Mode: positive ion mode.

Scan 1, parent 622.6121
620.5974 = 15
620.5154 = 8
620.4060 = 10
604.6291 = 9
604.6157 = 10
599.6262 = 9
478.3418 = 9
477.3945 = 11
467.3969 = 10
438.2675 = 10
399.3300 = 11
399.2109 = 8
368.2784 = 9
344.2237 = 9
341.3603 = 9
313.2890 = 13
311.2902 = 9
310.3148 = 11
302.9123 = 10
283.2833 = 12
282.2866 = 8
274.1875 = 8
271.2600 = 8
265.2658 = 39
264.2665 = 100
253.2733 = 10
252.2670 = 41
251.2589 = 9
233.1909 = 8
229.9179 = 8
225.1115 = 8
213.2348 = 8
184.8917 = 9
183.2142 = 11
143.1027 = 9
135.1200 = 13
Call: Probably Cer 40:1;O2, C40H79NO3, as [M+H]+. (p = 0.75). Eluted at 10.2 min.
Peak assignments: 313.2890: C23H37+ | 271.2600: C17H35O2+ | 264.2665: C18H34N+ | 252.2670: C17H34N+ | 233.1909: C16H25O+

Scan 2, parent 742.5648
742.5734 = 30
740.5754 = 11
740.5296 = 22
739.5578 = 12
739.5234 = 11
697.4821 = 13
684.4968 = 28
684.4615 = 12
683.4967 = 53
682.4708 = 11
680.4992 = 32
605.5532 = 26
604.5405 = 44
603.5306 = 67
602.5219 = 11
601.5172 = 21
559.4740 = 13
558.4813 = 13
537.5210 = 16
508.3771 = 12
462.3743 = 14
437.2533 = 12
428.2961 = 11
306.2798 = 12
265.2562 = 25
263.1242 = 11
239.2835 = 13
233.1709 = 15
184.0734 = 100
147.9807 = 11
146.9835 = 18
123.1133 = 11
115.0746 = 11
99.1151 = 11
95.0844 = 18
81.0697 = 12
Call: By mass alone: 99.1151 C7H15+, 81.0697 C6H9+. No formula scored well. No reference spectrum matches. Eluted at 9.7 min.

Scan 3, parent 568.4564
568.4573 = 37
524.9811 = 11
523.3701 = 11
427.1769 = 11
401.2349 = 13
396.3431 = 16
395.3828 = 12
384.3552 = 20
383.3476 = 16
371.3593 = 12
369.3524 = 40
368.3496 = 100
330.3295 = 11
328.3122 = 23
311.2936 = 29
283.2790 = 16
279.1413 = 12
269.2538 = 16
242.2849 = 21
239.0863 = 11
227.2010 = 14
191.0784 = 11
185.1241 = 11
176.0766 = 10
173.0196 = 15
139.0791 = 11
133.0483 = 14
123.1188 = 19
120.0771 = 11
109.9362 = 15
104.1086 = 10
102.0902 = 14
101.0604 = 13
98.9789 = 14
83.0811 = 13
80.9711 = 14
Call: Ion formula probably C33H62NO6+. A better scan would help confirm this. Eluted at 8.4 min.

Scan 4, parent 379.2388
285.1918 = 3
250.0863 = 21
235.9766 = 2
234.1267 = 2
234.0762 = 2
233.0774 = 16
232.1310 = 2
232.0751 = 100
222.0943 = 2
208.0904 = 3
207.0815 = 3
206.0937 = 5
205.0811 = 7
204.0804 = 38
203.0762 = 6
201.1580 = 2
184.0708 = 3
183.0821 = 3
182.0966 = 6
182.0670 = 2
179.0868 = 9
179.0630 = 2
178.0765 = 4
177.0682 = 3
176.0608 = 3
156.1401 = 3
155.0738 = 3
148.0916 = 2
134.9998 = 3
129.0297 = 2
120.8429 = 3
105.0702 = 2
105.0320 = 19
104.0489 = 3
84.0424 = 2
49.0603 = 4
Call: Likely Octocrylene, CCCCC(CC)COC(=O)C(C#N)=C(c1ccccc1)c1ccccc1 (C24H27NO2, [M+NH4]+). Some main peaks are unassigned, so the spectrum may be mixed. Eluted at 8.5 min.

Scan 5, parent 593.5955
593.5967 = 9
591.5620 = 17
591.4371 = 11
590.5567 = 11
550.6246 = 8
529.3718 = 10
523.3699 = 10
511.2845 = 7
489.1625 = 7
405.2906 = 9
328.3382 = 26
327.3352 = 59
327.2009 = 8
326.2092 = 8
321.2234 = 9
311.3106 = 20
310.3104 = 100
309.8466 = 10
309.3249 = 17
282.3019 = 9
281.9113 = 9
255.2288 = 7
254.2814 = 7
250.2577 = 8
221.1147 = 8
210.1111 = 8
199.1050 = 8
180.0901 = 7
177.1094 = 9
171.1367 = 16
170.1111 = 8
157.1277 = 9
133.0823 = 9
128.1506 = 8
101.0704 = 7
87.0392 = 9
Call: C38H77N2O2+; most likely C38H76N2O2 as [M+H]+. No structure assigned. (p = 0.75). Eluted at 10.1 min.
Peak assignments: 593.5967: C38H77N2O2+ precursor | 327.3352: C20H43N2O+ | 310.3104: C20H40NO+ | 309.3249: C20H41N2+ | 255.2288: C16H31O2+ | 254.2814: C17H36N+ | 171.1367: C10H19O2+ | 101.0704: C4H9N2O+
Chance of each structure for C38H76N2O2 [M+H]+: CCCCCCCCCCCCCCCCCC(=O)NCCNC(=O)CCCCCCCCCCCCCCCCC, p=0.38 | CC(C)CCCCCCCCCCCCCCC(=O)NCCNC(=O)CCCCCCCCCCCCCCC(C)C, p=0.07 | not listed, p=0.55

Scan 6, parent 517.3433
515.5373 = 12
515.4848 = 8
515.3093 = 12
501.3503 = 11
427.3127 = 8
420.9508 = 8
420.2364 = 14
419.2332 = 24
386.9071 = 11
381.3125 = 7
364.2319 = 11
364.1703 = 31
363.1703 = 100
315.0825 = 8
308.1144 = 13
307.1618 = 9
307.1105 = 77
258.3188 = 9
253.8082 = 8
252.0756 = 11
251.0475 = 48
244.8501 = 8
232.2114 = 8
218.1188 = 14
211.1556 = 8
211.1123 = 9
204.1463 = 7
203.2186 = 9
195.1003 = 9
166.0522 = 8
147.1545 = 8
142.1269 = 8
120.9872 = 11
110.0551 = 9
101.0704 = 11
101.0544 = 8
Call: Ion formula C31H50O4P+; adduct and structure open. A better scan would help confirm this. Eluted at 10.4 min.

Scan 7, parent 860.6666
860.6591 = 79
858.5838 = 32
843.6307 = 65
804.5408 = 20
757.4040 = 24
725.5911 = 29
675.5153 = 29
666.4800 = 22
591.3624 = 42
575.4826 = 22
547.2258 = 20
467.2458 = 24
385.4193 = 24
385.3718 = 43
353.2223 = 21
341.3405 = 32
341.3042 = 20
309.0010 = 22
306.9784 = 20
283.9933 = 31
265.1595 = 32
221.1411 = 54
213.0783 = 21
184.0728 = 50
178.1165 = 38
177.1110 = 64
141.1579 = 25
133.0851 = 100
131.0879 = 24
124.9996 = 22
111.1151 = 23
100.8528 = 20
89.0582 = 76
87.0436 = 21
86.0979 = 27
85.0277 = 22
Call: By mass alone: 111.1151 C8H15+, 89.0582 C4H9O2+, 87.0436 C4H7O2+. No formula scored well. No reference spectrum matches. Eluted at 9.8 min.

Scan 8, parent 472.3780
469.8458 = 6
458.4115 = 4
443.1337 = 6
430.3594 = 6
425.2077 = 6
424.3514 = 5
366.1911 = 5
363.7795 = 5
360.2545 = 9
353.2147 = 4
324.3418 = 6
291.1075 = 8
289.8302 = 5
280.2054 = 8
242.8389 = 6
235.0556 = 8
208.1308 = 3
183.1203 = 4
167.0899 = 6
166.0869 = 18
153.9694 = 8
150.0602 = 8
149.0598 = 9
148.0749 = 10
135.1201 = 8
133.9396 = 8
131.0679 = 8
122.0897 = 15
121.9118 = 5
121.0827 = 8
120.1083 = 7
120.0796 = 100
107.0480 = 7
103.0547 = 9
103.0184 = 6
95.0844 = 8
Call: Ion formula probably C30H50NO3+. A better scan would help confirm this. (p = 0.79). Eluted at 9.9 min.
Peak assignments: 360.2545: C22H34NO3+ | 166.0869: C9H12NO2+ | 149.0598: C9H9O2+ | 148.0749: C9H10NO+ | 120.0796: C8H10N+ | 107.0480: C7H7O+ | 103.0547: C8H7+ | 95.0844: C7H11+

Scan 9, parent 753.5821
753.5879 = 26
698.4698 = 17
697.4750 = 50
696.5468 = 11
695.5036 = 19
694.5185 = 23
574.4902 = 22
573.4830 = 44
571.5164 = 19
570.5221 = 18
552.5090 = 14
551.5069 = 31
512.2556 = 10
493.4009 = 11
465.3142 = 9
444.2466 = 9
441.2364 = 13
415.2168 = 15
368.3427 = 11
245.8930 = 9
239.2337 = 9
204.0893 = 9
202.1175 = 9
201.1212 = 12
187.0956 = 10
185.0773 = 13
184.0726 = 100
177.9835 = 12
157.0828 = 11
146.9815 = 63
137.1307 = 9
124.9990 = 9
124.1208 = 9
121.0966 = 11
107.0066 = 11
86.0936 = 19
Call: Ion formula probably C41H83N2NaO6P+. (p = 0.67). Eluted at 9.0 min.
Peak assignments: 753.5879: C41H83N2NaO6P+ precursor | 695.5036: C37H73N2NaO6P+ | 444.2466: C20H40NNaO6P+ | 441.2364: C21H39NaO6P+ | 157.0828: C6H14NaO3+ | 146.9815: C2H5NaO4P+ | 121.0966: C4H13N2O2+

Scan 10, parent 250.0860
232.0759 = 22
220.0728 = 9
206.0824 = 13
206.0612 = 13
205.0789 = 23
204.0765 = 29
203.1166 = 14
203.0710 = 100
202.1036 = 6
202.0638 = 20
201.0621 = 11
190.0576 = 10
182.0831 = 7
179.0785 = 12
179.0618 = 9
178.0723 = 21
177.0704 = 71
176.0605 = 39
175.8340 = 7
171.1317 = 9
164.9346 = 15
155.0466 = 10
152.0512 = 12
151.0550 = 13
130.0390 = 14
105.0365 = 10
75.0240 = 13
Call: Ion formula probably C16H12NO2+. The call may need more than this one scan. (p = 0.52). Eluted at 8.5 min.
Peak assignments: 232.0759: C16H10NO+ | 202.0638: C15H8N+ | 177.0704: C14H9+ | 151.0550: C12H7+

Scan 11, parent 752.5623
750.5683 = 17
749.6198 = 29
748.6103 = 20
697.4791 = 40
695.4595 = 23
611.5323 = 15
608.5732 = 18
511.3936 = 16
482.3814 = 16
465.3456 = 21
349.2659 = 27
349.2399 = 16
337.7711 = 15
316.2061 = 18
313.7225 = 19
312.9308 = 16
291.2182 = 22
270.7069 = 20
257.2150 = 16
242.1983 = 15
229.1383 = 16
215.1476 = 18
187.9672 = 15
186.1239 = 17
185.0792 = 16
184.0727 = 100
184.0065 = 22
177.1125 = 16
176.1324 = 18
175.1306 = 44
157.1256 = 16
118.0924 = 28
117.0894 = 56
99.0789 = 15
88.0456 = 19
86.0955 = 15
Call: Ion formula probably C43H79NO7P+. A better scan would help confirm this. Eluted at 9.6 min.

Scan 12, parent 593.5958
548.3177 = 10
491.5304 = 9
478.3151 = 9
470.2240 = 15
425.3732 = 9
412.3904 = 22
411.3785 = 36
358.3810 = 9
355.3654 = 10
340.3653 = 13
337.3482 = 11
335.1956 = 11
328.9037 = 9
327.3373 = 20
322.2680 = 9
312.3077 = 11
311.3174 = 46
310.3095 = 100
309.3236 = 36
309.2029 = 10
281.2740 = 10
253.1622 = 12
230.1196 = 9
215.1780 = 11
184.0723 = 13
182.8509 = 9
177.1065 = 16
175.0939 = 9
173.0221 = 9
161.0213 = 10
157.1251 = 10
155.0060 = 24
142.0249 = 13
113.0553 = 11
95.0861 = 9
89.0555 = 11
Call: Ion formula probably C38H77N2O2+. (p = 0.66). Eluted at 9.5 min.
Peak assignments: 491.5304: C33H67N2+ | 355.3654: C22H47N2O+ | 337.3482: C23H45O+ | 327.3373: C20H43N2O+ | 310.3095: C20H40NO+ | 309.3236: C20H41N2+ | 215.1780: C16H23+ | 95.0861: C7H11+
Chance of each structure for C38H76N2O2 [M+H]+: CCCCCCCCCCCCCCCCCC(=O)NCCNC(=O)CCCCCCCCCCCCCCCCC, p=0.38 | CC(C)CCCCCCCCCCCCCCC(=O)NCCNC(=O)CCCCCCCCCCCCCCC(C)C, p=0.15 | not listed, p=0.47

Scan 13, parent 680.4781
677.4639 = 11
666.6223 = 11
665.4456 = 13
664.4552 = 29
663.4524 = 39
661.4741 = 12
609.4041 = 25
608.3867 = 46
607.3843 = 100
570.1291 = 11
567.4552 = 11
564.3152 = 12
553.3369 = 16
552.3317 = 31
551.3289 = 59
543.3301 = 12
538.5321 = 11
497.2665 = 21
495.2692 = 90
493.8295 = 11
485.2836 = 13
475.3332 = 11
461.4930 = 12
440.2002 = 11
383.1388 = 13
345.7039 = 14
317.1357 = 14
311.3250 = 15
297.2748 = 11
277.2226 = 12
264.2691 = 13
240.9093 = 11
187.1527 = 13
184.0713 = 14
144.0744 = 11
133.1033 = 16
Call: Ion formula probably C42H67NO4P+. (p = 0.58). Eluted at 9.0 min.
Peak assignments: 663.4524: C42H64O4P+ | 609.4041: C38H58O4P+ | 607.3843: C38H56O4P+ | 551.3289: C34H48O4P+ | 485.2836: C29H42O4P+ | 475.3332: C29H48O3P+ | 440.2002: C25H31NO4P+ | 383.1388: C22H24O4P+ | 264.2691: C18H34N+

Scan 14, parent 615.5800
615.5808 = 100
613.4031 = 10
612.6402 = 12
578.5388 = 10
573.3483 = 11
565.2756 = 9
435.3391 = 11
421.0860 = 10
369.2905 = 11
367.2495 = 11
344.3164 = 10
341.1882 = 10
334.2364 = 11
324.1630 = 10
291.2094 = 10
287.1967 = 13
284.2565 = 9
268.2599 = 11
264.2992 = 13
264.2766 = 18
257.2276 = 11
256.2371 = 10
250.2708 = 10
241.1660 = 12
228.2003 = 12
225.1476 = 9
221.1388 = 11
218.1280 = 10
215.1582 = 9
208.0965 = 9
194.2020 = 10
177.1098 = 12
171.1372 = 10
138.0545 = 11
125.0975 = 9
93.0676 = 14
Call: Ion formula probably C38H76N2NaO2+. Another ion of the same compound would help confirm this. Eluted at 10.1 min.

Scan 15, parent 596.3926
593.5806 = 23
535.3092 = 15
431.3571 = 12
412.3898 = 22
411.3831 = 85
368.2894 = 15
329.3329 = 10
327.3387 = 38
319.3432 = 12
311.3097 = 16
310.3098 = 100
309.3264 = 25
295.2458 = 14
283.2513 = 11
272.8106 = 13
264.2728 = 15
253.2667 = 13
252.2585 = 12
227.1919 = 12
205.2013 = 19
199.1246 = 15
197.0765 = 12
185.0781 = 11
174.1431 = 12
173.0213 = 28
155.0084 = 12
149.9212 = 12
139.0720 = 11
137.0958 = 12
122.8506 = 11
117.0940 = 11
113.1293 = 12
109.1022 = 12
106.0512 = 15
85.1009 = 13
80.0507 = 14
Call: Tentatively the lipid PS O-23:0 (C29H58NO9P, [M+H]+). Eluted at 9.4 min.

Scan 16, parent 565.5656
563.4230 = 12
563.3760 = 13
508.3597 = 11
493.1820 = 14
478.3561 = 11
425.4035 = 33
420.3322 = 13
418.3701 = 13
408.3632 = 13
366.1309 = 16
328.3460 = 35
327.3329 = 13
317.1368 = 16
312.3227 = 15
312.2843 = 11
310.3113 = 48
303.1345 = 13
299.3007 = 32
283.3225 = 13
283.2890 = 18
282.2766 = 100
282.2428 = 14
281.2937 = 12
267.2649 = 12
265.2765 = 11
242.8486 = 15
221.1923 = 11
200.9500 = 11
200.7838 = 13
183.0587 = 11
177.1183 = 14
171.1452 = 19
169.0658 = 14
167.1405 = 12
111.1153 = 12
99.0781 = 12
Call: Ion formula C36H73N2O2+; adduct and structure open. A better scan would help confirm this. Some main peaks are unassigned, so the spectrum may be mixed. Eluted at 10.3 min.

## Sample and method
Species named by the depositors: Homo sapiens
Acquired on: maXis
Preparation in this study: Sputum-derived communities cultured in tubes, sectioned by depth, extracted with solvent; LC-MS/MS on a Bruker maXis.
Material: sputum culture section
Treatment: tobramycin
Title: 3D WinCF Tubes
Repository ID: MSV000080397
